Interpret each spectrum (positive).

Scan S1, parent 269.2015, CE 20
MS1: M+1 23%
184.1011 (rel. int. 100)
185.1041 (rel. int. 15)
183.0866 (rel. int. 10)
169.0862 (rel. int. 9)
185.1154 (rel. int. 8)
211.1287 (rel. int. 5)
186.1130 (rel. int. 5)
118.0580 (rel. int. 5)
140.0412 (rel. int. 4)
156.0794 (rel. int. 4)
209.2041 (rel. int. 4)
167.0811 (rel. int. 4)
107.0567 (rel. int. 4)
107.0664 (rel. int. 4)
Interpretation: Ion formula C18H25N2+; adduct and structure open. This scan alone may not settle the call. Retention time: 41 s.

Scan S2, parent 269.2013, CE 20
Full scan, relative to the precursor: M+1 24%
184.0998 (rel. int. 100) "C12H12N2+•"
185.1089 (rel. int. 19)
183.0892 (rel. int. 12)
107.0638 (rel. int. 7)
167.0705 (rel. int. 7)
118.0543 (rel. int. 6)
211.1256 (rel. int. 6)
183.1086 (rel. int. 6)
118.0692 (rel. int. 6)
175.0919 (rel. int. 4)
212.1231 (rel. int. 4)
116.0580 (rel. int. 3)
118.0121 (rel. int. 3)
210.1089 (rel. int. 3)
Interpretation: [M+H]+ of C18H24N2: 6PPD, CC(C)CC(C)Nc1ccc(Nc2ccccc2)cc1. This scan alone may not settle the call. Estimated probability 0.93. Retention time: 42 s.
Candidates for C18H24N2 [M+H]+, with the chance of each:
- 6PPD, CC(C)CC(C)Nc1ccc(Nc2ccccc2)cc1 (93%)
- other (7%)

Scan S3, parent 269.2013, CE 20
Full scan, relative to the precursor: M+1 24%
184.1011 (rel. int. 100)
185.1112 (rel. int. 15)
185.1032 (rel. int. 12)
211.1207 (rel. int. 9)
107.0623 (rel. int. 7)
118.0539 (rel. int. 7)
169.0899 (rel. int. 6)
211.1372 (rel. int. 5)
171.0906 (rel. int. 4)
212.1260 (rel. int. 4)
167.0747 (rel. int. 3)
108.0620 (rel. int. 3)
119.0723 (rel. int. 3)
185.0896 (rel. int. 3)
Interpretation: Ion formula C18H25N2+; adduct and structure open. This scan alone may not settle the call. Retention time: 42 s.

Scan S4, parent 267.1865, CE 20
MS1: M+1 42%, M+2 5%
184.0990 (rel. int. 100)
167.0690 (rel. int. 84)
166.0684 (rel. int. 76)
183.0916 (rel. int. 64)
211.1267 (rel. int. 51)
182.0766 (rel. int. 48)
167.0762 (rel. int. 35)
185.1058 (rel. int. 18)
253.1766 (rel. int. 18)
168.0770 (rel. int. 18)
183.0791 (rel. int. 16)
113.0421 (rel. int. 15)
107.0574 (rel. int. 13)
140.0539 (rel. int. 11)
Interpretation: Ion formula C18H23N2+; adduct and structure open. This scan alone may not settle the call. Much of the strong signal is not assigned to this ion. Retention time: 46 s.

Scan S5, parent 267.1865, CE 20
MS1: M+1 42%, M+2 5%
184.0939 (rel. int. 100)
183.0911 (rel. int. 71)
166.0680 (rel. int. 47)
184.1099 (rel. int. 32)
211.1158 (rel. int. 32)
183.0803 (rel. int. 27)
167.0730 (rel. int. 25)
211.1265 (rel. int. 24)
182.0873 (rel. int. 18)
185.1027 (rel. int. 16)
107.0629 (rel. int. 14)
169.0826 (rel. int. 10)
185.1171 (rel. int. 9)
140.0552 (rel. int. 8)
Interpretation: Ion formula C18H23N2+; adduct and structure open. This scan alone may not settle the call. Much of the strong signal is not assigned to this ion. Retention time: 46 s.

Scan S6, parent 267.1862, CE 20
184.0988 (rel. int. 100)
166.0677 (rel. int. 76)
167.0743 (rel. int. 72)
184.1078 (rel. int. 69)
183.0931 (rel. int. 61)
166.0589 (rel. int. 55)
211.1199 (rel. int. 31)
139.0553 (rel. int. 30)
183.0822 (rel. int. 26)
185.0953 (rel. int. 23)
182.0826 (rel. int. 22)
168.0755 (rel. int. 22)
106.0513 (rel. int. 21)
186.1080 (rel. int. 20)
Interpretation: Ion formula C18H23N2+; adduct and structure open. This scan alone may not settle the call. Much of the strong signal is not assigned to this ion. Retention time: 47 s.

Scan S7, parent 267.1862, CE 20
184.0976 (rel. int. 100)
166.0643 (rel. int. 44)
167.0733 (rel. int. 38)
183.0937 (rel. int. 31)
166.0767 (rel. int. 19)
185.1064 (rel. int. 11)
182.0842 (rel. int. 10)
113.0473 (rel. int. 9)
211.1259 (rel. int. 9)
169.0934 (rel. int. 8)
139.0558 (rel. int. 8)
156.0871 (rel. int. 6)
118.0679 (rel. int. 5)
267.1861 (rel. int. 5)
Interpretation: Ion formula C18H23N2+; adduct and structure open. This scan alone may not settle the call. Much of the strong signal is not assigned to this ion. Retention time: 48 s.

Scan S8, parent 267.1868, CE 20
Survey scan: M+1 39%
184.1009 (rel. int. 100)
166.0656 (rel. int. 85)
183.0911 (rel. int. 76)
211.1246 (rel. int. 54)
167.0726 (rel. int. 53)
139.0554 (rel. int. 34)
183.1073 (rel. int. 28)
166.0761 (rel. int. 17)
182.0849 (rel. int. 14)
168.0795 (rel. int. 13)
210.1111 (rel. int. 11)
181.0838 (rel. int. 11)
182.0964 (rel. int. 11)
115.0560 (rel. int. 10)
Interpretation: Ion formula C18H23N2+; adduct and structure open. This scan alone may not settle the call. Retention time: 48 s.

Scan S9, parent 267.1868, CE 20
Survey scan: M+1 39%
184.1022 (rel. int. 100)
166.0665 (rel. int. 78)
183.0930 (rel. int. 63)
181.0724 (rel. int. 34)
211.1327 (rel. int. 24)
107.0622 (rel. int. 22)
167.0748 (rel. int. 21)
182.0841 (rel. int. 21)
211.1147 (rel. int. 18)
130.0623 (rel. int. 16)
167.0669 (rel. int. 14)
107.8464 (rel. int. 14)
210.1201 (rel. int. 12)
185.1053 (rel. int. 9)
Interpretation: Ion formula C18H23N2+; adduct and structure open. This scan alone may not settle the call. Much of the strong signal is not assigned to this ion. Retention time: 48 s.

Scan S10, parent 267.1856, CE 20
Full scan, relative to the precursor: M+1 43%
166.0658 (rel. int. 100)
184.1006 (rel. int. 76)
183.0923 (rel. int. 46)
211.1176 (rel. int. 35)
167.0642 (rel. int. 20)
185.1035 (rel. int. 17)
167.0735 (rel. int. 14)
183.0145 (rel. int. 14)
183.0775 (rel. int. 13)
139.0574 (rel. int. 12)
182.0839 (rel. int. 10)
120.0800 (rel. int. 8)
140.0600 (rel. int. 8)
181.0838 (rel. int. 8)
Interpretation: Ion formula C18H23N2+; adduct and structure open. This scan alone may not settle the call. Retention time: 48 s.

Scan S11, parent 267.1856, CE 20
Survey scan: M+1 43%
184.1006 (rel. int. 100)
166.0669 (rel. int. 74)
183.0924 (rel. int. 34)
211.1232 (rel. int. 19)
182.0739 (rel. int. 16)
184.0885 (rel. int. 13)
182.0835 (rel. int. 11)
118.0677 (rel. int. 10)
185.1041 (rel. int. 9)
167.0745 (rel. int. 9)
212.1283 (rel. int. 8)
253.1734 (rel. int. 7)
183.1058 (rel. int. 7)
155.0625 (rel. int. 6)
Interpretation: Ion formula C18H23N2+; adduct and structure open. This scan alone may not settle the call. Retention time: 49 s.

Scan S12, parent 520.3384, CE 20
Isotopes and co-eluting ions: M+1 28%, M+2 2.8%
184.0741 (rel. int. 100) "C5H15NO4P+"
125.0033 (rel. int. 6)
185.0724 (rel. int. 6)
118.9577 (rel. int. 2)
520.3400 (rel. int. 2) "C26H51NO7P+ precursor"
184.0260 (rel. int. 2)
166.0633 (rel. int. 2)
185.0874 (rel. int. 1)
125.9995 (rel. int. 1)
178.0861 (rel. int. 1)
337.2778 (rel. int. 1)
Interpretation: Probably LPC 18:2, C26H50NO7P, as [M+H]+. Estimated probability 0.84. Retention time: 93 s.

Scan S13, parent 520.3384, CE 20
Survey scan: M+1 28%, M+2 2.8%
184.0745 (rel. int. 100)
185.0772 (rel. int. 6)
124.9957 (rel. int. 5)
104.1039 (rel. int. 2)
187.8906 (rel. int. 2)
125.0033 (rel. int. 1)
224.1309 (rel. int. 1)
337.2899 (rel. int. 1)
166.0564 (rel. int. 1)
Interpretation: Ion formula C26H51NO7P+; adduct and structure open. This scan alone may not settle the call. Retention time: 93 s.

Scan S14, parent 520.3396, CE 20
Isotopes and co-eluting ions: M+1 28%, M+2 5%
184.0738 (rel. int. 100) "C5H15NO4P+"
340.7221 (rel. int. 8)
185.0803 (rel. int. 5) "C9H13O4+"
163.0244 (rel. int. 2)
124.9985 (rel. int. 2)
186.0785 (rel. int. 2)
370.2276 (rel. int. 1)
184.0395 (rel. int. 1)
113.0401 (rel. int. 1)
124.9926 (rel. int. 1)
Interpretation: Probably LPC 18:2, C26H50NO7P, as [M+H]+. Estimated probability 0.83. Retention time: 93 s.

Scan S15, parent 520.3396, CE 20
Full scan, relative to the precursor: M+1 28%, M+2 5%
184.0736 (rel. int. 100) "C5H15NO4P+"
125.0022 (rel. int. 7)
184.2236 (rel. int. 6)
123.1172 (rel. int. 4) "C9H15+"
185.0815 (rel. int. 4) "C9H13O4+"
502.3292 (rel. int. 3)
520.3445 (rel. int. 2) "C26H51NO7P+ precursor"
184.0517 (rel. int. 2)
104.1115 (rel. int. 1)
185.0715 (rel. int. 1)
101.9248 (rel. int. 1)
292.1065 (rel. int. 1)
Interpretation: Ion C26H51NO7P+, likely [M+H]+ of C26H50NO7P; structure open. Estimated probability 0.95. Retention time: 93 s.

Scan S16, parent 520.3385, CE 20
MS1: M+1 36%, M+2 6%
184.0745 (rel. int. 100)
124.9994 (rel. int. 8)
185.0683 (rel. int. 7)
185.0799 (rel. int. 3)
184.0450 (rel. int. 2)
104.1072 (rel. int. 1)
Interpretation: Ion formula C26H51NO7P+; adduct and structure open. This scan alone may not settle the call. Retention time: 94 s.

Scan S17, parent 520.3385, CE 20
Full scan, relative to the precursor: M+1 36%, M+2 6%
184.0728 (rel. int. 100) "C5H15NO4P+"
185.0745 (rel. int. 10)
125.0023 (rel. int. 8)
520.3425 (rel. int. 3) "C26H51NO7P+ precursor"
184.0429 (rel. int. 3)
104.1088 (rel. int. 2)
503.3259 (rel. int. 1)
502.3254 (rel. int. 1)
166.0694 (rel. int. 1)
Interpretation: Ion C26H51NO7P+, likely [M+H]+ of C26H50NO7P; structure open. Estimated probability 0.97. Retention time: 94 s.

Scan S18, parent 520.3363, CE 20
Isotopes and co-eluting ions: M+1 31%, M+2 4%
184.0740 (rel. int. 100) "C5H15NO4P+"
185.0773 (rel. int. 7)
125.0014 (rel. int. 3)
520.3428 (rel. int. 2) "C26H51NO7P+ precursor"
338.2567 (rel. int. 2)
186.0899 (rel. int. 1)
183.9918 (rel. int. 1)
Interpretation: Probably LPC 18:2, C26H50NO7P, as [M+H]+. Estimated probability 0.84. Retention time: 94 s.

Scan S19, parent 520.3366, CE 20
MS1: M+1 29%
184.0737 (rel. int. 100) "C5H15NO4P+"
125.0009 (rel. int. 9)
185.0800 (rel. int. 6)
104.1104 (rel. int. 2)
503.3236 (rel. int. 2)
186.0834 (rel. int. 1)
520.3367 (rel. int. 1) "C26H51NO7P+ precursor"
Interpretation: Probably LPC 18:2, C26H50NO7P, as [M+H]+. Estimated probability 0.84. Retention time: 95 s.

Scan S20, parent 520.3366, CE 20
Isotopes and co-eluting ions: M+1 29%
184.0736 (rel. int. 100) "C5H15NO4P+"
125.0013 (rel. int. 7)
185.0780 (rel. int. 4)
185.0897 (rel. int. 2)
185.0687 (rel. int. 2)
520.3386 (rel. int. 1) "C26H51NO7P+ precursor"
186.0826 (rel. int. 1)
Interpretation: Probably LPC 18:2, C26H50NO7P, as [M+H]+. Estimated probability 0.84. Retention time: 95 s.

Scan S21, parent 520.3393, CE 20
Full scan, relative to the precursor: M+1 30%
184.0737 (rel. int. 100) "C5H15NO4P+"
185.0763 (rel. int. 9)
125.0002 (rel. int. 4) "C2H6O4P+"
184.9387 (rel. int. 4)
125.0093 (rel. int. 2)
104.1074 (rel. int. 2)
167.0661 (rel. int. 1)
502.3151 (rel. int. 1)
Interpretation: Probably LPC 18:2, C26H50NO7P, as [M+H]+. Estimated probability 0.84. Retention time: 95 s.

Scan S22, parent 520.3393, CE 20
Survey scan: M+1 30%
184.0744 (rel. int. 100) "C5H15NO4P+"
125.0010 (rel. int. 8)
185.0769 (rel. int. 4)
502.3290 (rel. int. 3)
185.0688 (rel. int. 2)
104.1062 (rel. int. 2)
184.0515 (rel. int. 2)
Interpretation: Ion C26H51NO7P+, likely [M+H]+ of C26H50NO7P; structure open. Class: Glycerophospholipids. Estimated probability 0.97. Retention time: 95 s.

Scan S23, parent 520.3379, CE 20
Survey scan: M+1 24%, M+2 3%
184.0737 (rel. int. 100) "C5H15NO4P+"
125.0026 (rel. int. 8)
185.0762 (rel. int. 7)
129.0312 (rel. int. 2)
337.2751 (rel. int. 1)
Interpretation: Probably LPC 18:2, C26H50NO7P, as [M+H]+. Estimated probability 0.84. Retention time: 96 s.

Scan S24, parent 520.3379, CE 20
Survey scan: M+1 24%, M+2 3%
184.0736 (rel. int. 100) "C5H15NO4P+"
125.0016 (rel. int. 7)
185.0739 (rel. int. 3)
502.3459 (rel. int. 1)
520.3342 (rel. int. 1) "C26H51NO7P+ precursor"
184.0424 (rel. int. 1)
141.8523 (rel. int. 1)
166.0625 (rel. int. 1)
Interpretation: Probably LPC 18:2, C26H50NO7P, as [M+H]+. Estimated probability 0.84. Retention time: 96 s.

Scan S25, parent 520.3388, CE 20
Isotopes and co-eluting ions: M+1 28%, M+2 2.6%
184.0741 (rel. int. 100) "C5H15NO4P+"
125.0043 (rel. int. 7)
502.3109 (rel. int. 4)
185.0799 (rel. int. 4)
104.1051 (rel. int. 3)
166.0581 (rel. int. 3)
104.1161 (rel. int. 2)
Interpretation: Ion C26H51NO7P+, likely [M+H]+ of C26H50NO7P; structure open. Estimated probability 0.96. Retention time: 97 s.

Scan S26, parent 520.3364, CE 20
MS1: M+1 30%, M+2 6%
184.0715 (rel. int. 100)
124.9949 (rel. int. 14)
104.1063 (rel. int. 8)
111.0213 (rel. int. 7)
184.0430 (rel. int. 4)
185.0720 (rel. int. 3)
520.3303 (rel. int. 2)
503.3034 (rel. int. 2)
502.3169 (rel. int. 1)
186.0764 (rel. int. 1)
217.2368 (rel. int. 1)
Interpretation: Ion formula C26H51NO7P+; adduct and structure open. Retention time: 98 s.

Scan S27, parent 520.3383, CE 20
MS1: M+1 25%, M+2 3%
184.0743 (rel. int. 100) "C5H15NO4P+"
185.0770 (rel. int. 13)
104.1036 (rel. int. 9)
104.1126 (rel. int. 8)
125.0010 (rel. int. 8)
166.0742 (rel. int. 3)
253.2905 (rel. int. 3)
184.0473 (rel. int. 3)
125.0090 (rel. int. 2)
502.3034 (rel. int. 2)
258.1149 (rel. int. 2)
148.1255 (rel. int. 2)
125.9986 (rel. int. 1)
219.0762 (rel. int. 1)
Interpretation: Probably LPC 18:2, C26H50NO7P, as [M+H]+. This scan alone may not settle the call. Estimated probability 0.71. Retention time: 98 s.

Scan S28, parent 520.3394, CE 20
184.0756 (rel. int. 100) "C12H10NO+"
104.1091 (rel. int. 8)
520.3461 (rel. int. 5)
104.1025 (rel. int. 5)
124.9999 (rel. int. 3)
502.3471 (rel. int. 3)
502.3243 (rel. int. 3)
185.0702 (rel. int. 3)
126.0119 (rel. int. 2)
109.1033 (rel. int. 1)
269.7199 (rel. int. 1)
503.3568 (rel. int. 1)
167.0604 (rel. int. 1)
125.0085 (rel. int. 1)
Interpretation: Probably LPC 18:2, C26H50NO7P, as [M+H]+. This scan alone may not settle the call. Estimated probability 0.71. Retention time: 98 s.

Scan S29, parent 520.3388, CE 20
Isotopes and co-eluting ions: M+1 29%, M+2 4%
184.0739 (rel. int. 100) "C5H15NO4P+"
104.1090 (rel. int. 16)
124.9995 (rel. int. 10) "C2H6O4P+"
185.0801 (rel. int. 7)
186.0774 (rel. int. 6)
502.3426 (rel. int. 4)
168.9118 (rel. int. 3)
520.3320 (rel. int. 2)
263.2390 (rel. int. 2)
130.1215 (rel. int. 2)
130.0452 (rel. int. 2)
164.0231 (rel. int. 2)
121.0588 (rel. int. 1)
183.9508 (rel. int. 1)
Interpretation: Probably LPC 18:2, C26H50NO7P, as [M+H]+. This scan alone may not settle the call. Estimated probability 0.71. Retention time: 99 s.

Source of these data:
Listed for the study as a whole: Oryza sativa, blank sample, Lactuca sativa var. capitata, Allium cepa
MS platform: Waters Xevo G2 Q-Tof
Run details: organism: Allium ampeloprasum; tissue: leaf, stem; growth med: soil (promix and vermiculite)
Project: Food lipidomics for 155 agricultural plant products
